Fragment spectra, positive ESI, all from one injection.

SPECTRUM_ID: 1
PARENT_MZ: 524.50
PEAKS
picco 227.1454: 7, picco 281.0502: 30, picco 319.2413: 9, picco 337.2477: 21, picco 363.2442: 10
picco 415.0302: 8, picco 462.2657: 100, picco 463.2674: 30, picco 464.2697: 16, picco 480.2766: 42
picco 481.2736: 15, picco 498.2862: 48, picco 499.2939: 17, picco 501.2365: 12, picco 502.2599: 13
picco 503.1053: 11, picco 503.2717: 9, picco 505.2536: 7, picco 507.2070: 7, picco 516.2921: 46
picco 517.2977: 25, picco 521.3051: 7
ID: Reads as siloxane background ion. A better scan would help confirm this. tR 693 s.

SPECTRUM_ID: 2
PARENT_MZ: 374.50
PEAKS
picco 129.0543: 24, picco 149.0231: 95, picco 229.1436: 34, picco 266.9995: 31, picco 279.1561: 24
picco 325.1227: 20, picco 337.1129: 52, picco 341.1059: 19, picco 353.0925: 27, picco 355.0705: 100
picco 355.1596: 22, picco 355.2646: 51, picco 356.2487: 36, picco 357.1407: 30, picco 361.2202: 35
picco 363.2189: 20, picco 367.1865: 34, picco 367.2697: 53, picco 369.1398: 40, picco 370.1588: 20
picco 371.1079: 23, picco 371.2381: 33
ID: Reads as siloxane background ion. A better scan would help confirm this. tR 694 s.

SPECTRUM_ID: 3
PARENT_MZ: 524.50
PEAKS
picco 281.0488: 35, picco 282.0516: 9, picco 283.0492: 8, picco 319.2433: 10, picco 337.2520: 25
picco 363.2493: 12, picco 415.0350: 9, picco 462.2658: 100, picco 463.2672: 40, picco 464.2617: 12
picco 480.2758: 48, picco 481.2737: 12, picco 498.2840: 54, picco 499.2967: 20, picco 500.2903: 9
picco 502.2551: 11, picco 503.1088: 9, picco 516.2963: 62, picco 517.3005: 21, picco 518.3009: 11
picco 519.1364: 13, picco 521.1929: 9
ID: Reads as siloxane background ion. A better scan would help confirm this. tR 694 s.

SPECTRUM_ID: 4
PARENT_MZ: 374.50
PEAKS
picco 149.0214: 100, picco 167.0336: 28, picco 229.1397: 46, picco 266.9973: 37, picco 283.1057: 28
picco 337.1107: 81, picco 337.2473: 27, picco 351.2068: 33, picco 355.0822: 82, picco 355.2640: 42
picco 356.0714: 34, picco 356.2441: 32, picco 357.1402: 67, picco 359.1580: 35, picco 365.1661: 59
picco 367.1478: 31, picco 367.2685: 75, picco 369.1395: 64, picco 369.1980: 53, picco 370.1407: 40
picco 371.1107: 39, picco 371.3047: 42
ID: Reads as siloxane background ion. A better scan would help confirm this. tR 694 s.

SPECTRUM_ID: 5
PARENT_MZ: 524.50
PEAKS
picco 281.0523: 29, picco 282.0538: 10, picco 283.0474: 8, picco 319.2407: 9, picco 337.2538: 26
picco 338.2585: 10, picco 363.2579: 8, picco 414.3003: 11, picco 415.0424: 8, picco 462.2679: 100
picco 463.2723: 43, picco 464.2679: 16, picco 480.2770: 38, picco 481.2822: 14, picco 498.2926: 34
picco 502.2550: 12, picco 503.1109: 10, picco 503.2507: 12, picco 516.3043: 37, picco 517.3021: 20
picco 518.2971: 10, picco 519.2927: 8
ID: Reads as siloxane background ion. A better scan would help confirm this. tR 694 s.

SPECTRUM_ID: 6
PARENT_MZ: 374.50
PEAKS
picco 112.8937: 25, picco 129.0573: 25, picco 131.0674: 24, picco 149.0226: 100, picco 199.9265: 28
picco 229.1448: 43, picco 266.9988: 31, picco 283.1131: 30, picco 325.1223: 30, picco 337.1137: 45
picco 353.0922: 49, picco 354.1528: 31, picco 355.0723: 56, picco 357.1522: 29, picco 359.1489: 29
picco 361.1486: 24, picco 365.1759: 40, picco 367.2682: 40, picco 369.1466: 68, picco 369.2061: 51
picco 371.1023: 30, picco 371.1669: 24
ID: Reads as siloxane background ion. A better scan would help confirm this. tR 695 s.

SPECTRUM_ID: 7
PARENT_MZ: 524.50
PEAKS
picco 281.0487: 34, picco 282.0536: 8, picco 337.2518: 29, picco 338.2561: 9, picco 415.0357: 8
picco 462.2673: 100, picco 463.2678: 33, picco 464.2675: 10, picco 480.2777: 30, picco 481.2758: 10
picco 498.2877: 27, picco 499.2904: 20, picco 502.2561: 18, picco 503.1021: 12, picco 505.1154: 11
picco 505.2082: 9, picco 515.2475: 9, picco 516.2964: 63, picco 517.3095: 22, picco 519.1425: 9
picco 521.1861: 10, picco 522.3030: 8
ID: Reads as siloxane background ion. A better scan would help confirm this. tR 695 s.

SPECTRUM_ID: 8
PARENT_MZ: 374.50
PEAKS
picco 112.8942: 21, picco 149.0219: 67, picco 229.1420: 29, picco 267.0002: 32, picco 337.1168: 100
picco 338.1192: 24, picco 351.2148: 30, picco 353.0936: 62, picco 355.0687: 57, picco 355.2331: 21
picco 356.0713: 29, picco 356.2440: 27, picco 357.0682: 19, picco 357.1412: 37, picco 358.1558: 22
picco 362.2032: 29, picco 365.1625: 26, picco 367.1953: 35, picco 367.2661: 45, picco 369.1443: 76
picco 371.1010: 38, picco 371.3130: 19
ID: Reads as siloxane background ion. A better scan would help confirm this. tR 696 s.

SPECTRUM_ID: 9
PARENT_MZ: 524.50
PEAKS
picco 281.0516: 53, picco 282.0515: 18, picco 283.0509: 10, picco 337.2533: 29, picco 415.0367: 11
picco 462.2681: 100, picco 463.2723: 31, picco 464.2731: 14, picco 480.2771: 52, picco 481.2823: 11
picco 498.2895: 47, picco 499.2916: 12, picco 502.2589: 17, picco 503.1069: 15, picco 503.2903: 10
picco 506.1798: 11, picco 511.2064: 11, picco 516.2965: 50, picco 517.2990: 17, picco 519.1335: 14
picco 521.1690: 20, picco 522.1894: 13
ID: Reads as siloxane background ion. A better scan would help confirm this. tR 696 s.

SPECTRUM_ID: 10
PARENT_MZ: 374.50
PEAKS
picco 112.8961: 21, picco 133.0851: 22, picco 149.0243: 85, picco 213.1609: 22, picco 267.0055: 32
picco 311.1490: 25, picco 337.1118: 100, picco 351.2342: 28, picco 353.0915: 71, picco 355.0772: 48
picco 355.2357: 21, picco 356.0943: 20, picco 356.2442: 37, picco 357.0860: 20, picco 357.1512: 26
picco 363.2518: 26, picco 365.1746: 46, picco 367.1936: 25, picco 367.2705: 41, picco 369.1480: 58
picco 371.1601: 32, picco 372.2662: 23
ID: Reads as siloxane background ion. A better scan would help confirm this. tR 696 s.

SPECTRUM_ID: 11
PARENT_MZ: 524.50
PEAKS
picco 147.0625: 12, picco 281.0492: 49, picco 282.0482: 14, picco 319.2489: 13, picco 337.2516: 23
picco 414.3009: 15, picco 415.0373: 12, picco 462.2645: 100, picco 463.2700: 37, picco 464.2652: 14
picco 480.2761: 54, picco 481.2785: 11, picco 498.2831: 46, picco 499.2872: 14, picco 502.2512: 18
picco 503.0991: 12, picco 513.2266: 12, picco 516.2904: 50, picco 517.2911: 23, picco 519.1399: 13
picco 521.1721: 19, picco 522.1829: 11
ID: Reads as siloxane background ion. A better scan would help confirm this. tR 697 s.

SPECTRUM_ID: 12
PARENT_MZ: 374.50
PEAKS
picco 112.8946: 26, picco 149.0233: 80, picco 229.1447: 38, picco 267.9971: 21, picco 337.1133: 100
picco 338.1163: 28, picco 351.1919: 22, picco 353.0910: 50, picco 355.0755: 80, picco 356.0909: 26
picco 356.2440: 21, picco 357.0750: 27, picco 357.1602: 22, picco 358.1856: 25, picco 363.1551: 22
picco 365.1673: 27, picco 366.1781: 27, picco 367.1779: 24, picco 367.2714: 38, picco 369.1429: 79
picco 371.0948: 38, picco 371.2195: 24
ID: Reads as siloxane background ion. A better scan would help confirm this. tR 697 s.

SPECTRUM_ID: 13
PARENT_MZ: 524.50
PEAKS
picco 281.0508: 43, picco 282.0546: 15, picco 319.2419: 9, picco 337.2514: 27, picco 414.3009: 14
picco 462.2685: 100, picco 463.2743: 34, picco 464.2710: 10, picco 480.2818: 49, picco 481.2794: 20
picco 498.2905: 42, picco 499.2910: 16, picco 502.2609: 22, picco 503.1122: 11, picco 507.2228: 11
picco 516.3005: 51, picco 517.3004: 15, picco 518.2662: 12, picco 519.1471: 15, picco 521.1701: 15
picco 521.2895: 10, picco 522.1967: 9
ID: Reads as siloxane background ion. A better scan would help confirm this. tR 697 s.

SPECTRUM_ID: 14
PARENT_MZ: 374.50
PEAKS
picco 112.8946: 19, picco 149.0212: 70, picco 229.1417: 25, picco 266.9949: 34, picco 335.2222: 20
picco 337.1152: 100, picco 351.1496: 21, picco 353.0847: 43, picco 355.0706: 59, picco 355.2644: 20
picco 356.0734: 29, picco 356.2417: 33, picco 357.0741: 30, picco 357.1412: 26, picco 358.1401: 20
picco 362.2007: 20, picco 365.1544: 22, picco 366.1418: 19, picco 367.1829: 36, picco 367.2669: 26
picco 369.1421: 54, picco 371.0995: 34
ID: Reads as siloxane background ion. A better scan would help confirm this. tR 698 s.

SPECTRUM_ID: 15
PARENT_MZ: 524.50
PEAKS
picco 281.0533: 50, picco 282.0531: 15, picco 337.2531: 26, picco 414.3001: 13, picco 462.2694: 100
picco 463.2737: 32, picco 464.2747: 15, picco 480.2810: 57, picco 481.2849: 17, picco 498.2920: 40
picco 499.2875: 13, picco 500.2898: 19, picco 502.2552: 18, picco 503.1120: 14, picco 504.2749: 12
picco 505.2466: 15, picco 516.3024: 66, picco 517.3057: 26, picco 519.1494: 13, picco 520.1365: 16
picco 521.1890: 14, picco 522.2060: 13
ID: Reads as siloxane background ion. A better scan would help confirm this. tR 698 s.

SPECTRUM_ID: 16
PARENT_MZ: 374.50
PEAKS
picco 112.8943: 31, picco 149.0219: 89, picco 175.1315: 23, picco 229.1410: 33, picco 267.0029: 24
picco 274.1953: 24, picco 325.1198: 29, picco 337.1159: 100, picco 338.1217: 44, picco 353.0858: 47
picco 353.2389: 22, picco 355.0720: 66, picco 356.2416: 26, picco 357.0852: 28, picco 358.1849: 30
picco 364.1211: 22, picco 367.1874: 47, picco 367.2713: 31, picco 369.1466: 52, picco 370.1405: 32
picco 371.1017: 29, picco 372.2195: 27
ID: Reads as siloxane background ion. A better scan would help confirm this. tR 699 s.

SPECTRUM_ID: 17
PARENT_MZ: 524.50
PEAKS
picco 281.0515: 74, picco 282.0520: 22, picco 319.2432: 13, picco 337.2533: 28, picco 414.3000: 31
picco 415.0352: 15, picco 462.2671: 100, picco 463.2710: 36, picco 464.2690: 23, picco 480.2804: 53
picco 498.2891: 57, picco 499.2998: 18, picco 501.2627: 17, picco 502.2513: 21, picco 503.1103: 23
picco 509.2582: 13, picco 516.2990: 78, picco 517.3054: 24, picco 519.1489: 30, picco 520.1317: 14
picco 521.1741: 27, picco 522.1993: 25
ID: Reads as siloxane background ion. A better scan would help confirm this. tR 699 s.

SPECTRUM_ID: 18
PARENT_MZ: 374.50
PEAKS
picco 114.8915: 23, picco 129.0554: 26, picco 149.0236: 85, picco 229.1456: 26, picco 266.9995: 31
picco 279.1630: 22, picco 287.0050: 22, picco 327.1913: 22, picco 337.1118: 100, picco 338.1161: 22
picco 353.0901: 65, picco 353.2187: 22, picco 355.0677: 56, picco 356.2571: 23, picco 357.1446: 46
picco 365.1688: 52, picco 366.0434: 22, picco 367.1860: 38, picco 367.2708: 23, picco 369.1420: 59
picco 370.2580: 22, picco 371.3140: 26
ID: Reads as siloxane background ion. A better scan would help confirm this. tR 699 s.

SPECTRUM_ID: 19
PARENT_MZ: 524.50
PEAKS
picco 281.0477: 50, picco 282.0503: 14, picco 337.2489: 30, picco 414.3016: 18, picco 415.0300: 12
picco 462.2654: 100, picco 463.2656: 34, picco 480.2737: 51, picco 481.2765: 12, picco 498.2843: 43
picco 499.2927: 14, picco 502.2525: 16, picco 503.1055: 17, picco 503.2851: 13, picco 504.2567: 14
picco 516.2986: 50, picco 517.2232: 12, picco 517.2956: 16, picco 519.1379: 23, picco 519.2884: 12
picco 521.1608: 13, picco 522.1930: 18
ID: Reads as siloxane background ion. A better scan would help confirm this. tR 699 s.

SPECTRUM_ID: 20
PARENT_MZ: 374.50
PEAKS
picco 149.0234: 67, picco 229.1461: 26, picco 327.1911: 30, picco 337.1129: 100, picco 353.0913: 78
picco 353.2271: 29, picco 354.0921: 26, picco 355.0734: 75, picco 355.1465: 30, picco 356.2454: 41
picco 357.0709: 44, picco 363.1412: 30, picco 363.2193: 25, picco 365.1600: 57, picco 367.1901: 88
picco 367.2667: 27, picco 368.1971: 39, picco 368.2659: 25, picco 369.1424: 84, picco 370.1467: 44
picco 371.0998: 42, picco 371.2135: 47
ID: Reads as siloxane background ion. A better scan would help confirm this. tR 700 s.

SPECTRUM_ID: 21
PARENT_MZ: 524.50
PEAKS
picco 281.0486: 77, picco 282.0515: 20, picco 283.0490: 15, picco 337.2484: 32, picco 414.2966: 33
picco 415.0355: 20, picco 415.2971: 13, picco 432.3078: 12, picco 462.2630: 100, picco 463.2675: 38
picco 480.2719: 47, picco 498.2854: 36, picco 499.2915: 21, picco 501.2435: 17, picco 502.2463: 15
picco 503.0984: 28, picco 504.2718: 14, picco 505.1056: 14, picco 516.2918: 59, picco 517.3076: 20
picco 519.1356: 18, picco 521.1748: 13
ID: Reads as siloxane background ion. A better scan would help confirm this. tR 700 s.

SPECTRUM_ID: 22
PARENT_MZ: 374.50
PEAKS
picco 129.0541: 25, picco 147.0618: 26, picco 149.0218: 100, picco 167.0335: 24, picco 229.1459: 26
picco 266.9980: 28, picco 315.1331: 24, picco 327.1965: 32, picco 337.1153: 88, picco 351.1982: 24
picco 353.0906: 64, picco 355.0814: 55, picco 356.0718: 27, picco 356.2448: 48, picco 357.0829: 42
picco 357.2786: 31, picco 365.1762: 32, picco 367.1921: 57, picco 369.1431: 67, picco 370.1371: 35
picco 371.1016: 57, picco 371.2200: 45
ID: Reads as siloxane background ion. A better scan would help confirm this. tR 701 s.

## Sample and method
Organism: Homo sapiens
Acquired on: TripleTOF 5600+
Clinical group: NASH with hepatocellular carcinoma
Method: SWATH positive mode
Material: serum
Project: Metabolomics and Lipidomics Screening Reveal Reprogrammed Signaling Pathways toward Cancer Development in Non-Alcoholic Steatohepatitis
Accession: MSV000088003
